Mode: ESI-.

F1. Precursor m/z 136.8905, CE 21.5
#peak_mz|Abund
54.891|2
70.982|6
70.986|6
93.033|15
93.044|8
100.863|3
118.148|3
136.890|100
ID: Likely inorganic or metal-containing ion. A better scan would help confirm this. Confidence 0.78. Observed at 9.2 min.

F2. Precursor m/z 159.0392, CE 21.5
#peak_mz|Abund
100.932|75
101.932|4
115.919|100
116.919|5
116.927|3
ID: Likely inorganic or metal-containing ion. Confidence 0.80. The spectrum may be mixed. Observed at 9.2 min.

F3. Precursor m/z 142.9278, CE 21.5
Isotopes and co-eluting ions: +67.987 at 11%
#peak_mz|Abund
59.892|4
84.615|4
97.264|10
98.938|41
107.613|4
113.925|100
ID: Likely inorganic or metal-containing ion. A better scan would help confirm this. Confidence 0.78. Observed at 9.3 min.

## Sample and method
Organism or sample type: Solanum lycopersicum
Acquired on: Thermo Q Exactive Plus Orbitrap
Material: roots
Extract: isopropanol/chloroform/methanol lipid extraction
Method: C30 reversed phase, negative mode
Strain: Moneymaker
Treatment: control (no waterlogging)
Run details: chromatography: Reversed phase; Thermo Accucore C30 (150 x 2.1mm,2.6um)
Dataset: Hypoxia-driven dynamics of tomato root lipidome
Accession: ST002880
